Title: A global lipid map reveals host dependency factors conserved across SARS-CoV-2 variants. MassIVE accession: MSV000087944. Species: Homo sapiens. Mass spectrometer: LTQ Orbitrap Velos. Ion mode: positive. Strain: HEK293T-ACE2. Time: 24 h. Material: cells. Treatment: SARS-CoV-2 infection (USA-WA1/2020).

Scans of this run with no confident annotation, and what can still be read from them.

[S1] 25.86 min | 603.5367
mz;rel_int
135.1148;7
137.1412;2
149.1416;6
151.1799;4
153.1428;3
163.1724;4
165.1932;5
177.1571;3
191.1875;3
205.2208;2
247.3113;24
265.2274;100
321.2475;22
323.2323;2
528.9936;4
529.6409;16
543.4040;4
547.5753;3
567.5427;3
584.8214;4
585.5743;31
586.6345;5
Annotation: Best ion formula, uncertain: C39H71O4+. Some main peaks are unassigned, so the spectrum may be mixed.

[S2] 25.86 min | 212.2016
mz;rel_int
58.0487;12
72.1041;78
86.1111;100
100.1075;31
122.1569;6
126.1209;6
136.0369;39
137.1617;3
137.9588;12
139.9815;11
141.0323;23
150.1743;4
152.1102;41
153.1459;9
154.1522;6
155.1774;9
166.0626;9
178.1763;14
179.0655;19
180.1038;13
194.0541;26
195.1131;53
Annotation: Best ion formula, uncertain: C13H26NO+. Some main peaks are unassigned, so the spectrum may be mixed.

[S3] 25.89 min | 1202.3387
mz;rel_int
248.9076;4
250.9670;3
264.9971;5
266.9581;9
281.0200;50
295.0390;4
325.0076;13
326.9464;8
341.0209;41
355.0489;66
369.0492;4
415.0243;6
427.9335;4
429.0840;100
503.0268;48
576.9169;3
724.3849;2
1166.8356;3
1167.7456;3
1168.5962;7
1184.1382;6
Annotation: Likely siloxane background ion. A better scan would help confirm this. Estimated probability 0.93.

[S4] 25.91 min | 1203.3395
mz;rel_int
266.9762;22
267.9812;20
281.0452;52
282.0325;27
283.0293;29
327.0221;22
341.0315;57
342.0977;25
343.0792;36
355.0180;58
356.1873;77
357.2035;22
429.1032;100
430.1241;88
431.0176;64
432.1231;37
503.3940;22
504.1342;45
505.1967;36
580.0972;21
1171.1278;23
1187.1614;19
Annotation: Likely siloxane background ion. A better scan would help confirm this. Estimated probability 0.93.

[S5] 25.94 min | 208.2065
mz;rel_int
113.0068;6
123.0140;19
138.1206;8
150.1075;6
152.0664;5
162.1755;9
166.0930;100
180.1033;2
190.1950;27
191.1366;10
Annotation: Best ion formula, uncertain: C14H26N+. Some main peaks are unassigned, so the spectrum may be mixed.

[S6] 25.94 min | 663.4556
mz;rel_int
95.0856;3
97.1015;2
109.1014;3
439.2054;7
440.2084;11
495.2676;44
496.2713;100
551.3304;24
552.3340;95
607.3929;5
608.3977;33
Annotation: Likely Tris(2,4-di-tert-butylphenyl)phosphate, CC(C)(C)c1ccc(OP(=O)(Oc2ccc(C(C)(C)C)cc2C(C)(C)C)Oc2ccc(C(C)(C)C)cc2C(C)(C)C)c(C(C)(C)C)c1 (C42H63O4P, [M+H]+).

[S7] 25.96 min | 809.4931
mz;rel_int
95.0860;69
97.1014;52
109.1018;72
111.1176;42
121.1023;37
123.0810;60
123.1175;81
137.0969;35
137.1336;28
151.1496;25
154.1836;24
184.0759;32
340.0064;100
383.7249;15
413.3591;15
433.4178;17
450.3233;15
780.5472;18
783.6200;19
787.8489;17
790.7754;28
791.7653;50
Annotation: Small ions: 137.1336 C10H17+, 137.0969 C9H13O+, 123.1175 C9H15+, 123.0810 C8H11O+, 121.1023 C9H13+, 111.1176 C8H15+, 109.1018 C8H13+, 97.1014 C7H13+, 95.0860 C7H11+.

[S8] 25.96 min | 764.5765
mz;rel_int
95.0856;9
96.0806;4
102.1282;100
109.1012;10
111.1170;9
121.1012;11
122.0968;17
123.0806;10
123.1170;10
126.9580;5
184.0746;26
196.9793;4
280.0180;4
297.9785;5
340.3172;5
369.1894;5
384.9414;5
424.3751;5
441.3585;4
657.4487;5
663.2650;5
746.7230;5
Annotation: Small ions: 123.1170 C9H15+, 122.0968 C8H12N+, 121.1012 C9H13+, 111.1170 C8H15+, 109.1012 C8H13+, 102.1282 C6H16N+, 95.0856 C7H11+.

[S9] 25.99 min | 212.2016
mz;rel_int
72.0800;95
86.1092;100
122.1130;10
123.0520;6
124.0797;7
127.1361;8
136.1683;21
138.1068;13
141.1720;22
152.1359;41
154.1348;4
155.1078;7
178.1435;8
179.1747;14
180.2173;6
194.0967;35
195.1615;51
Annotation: Best ion formula, uncertain: C13H26NO+.

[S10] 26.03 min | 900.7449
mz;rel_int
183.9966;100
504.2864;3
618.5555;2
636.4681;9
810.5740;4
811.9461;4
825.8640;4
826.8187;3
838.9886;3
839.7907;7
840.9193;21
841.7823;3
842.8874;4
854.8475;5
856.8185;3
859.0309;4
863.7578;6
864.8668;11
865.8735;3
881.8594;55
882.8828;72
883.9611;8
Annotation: Best ion formula, uncertain: C52H103NO8P+. A better scan would help confirm this. Some main peaks are unassigned, so the spectrum may be mixed.

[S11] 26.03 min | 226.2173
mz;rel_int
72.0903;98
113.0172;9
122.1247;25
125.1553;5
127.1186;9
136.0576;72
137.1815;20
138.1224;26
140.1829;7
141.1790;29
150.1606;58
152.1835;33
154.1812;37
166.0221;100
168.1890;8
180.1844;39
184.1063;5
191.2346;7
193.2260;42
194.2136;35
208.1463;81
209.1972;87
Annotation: Best ion formula, uncertain: C14H28NO+. A better scan would help confirm this. Some main peaks are unassigned, so the spectrum may be mixed.

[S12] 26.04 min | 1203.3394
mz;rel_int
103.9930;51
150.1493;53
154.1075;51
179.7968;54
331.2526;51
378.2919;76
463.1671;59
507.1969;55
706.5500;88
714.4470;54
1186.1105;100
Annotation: Likely siloxane background ion. A better scan would help confirm this. Estimated probability 0.93.

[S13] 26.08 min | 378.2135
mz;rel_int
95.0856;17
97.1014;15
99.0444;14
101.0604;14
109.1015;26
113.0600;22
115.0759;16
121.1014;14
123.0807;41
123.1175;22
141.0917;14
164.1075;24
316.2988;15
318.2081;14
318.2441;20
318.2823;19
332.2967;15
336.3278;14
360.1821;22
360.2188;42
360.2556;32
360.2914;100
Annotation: Small ions: 164.1075 C10H14NO+, 141.0917 C8H13O2+, 123.1175 C9H15+, 123.0807 C8H11O+, 121.1014 C9H13+, 115.0759 C6H11O2+, 113.0600 C6H9O2+, 109.1015 C8H13+, 101.0604 C5H9O2+, 99.0444 C5H7O2+, 97.1014 C7H13+, 95.0856 C7H11+.

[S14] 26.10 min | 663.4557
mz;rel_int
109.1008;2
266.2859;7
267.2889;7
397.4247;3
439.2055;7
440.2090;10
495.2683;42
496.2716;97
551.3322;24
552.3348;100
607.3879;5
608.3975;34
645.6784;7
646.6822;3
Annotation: Likely Tris(2,4-di-tert-butylphenyl)phosphate, CC(C)(C)c1ccc(OP(=O)(Oc2ccc(C(C)(C)C)cc2C(C)(C)C)Oc2ccc(C(C)(C)C)cc2C(C)(C)C)c(C(C)(C)C)c1 (C42H63O4P, [M+H]+).

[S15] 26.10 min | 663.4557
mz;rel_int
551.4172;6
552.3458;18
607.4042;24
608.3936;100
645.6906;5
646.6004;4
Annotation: Ion formula C42H64O4P+; adduct and structure open. A better scan would help confirm this.

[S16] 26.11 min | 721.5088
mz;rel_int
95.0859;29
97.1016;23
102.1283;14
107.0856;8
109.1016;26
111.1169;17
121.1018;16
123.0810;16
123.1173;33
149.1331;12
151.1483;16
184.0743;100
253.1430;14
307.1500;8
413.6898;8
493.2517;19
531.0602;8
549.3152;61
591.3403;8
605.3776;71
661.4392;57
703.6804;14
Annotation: Small ions: 151.1483 C11H19+, 149.1331 C11H17+, 123.1173 C9H15+, 123.0810 C8H11O+, 121.1018 C9H13+, 111.1169 C8H15+, 109.1016 C8H13+, 107.0856 C8H11+, 102.1283 C6H16N+, 97.1016 C7H13+, 95.0859 C7H11+.

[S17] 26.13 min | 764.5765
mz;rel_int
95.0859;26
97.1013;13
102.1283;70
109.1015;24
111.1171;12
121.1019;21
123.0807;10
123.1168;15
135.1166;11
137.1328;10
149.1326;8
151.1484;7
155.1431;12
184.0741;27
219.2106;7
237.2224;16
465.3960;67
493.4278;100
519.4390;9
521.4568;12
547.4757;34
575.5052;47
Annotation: Small ions: 151.1484 C11H19+, 149.1326 C11H17+, 137.1328 C10H17+, 123.1168 C9H15+, 123.0807 C8H11O+, 121.1019 C9H13+, 111.1171 C8H15+, 109.1015 C8H13+, 102.1283 C6H16N+, 97.1013 C7H13+, 95.0859 C7H11+.

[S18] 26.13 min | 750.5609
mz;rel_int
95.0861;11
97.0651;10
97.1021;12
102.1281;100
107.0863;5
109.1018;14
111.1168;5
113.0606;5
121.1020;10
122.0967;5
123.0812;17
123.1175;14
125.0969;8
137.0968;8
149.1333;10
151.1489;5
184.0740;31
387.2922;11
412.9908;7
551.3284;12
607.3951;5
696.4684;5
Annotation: Small ions: 149.1333 C11H17+, 137.0968 C9H13O+, 125.0969 C8H13O+, 123.1175 C9H15+, 123.0812 C8H11O+, 122.0967 C8H12N+, 121.1020 C9H13+, 109.1018 C8H13+, 107.0863 C8H11+, 102.1281 C6H16N+, 97.1021 C7H13+, 97.0651 C6H9O+, 95.0861 C7H11+.

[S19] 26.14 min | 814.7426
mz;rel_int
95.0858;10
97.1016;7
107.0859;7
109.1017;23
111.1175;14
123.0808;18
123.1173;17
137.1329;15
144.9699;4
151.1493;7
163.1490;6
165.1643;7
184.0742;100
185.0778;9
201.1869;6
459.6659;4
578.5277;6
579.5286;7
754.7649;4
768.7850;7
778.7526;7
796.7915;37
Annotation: Small ions: 165.1643 C12H21+, 163.1490 C12H19+, 151.1493 C11H19+, 137.1329 C10H17+, 123.1173 C9H15+, 123.0808 C8H11O+, 111.1175 C8H15+, 109.1017 C8H13+, 107.0859 C8H11+, 97.1016 C7H13+, 95.0858 C7H11+.

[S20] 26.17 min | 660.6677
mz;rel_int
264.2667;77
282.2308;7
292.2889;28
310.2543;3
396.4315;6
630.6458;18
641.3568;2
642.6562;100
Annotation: Best ion formula, uncertain: C44H86NO2+.

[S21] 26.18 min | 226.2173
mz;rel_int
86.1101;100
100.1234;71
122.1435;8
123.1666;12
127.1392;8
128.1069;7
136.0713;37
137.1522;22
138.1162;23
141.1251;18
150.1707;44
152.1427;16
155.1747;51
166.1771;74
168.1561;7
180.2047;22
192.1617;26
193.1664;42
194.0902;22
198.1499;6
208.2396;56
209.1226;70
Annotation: Best ion formula, uncertain: C14H28NO+. Some main peaks are unassigned, so the spectrum may be mixed.

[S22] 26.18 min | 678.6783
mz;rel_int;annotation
95.0863;7;C7H11+
97.0656;8;C6H9O+
102.1284;11;C6H16N+
109.1018;10;C8H13+
121.0656;11;C8H9O+
123.0816;7;C8H11O+
123.1171;7;C9H15+
131.0710;9;C6H11O3+
133.0866;100;
147.0815;13;C10H11O+
163.1131;9;C11H15O+
165.0915;20;C10H13O2+
175.0977;8;
177.1133;23;
193.1237;6;C12H17O2+
209.1190;9;
247.2067;45;C17H27O+
264.2712;10;
273.2226;7;C19H29O+
291.2337;62;C19H31O2+
622.3774;6;
678.6849;49;C44H88NO3+ precursor
Annotation: Best ion formula, uncertain: C44H88NO3+. A better scan would help confirm this. Estimated probability 0.71.
